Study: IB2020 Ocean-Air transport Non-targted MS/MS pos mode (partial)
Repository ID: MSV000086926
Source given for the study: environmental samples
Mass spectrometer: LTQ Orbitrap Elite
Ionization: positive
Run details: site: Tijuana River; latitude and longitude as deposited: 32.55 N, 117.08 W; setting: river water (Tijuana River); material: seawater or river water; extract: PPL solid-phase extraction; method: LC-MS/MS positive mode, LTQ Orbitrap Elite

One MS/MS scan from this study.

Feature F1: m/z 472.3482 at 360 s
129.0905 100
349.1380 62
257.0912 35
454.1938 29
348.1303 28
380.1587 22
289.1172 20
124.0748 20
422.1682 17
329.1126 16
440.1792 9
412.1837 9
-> Composition C22H50NO9+; not identified further. A better scan would help confirm this.
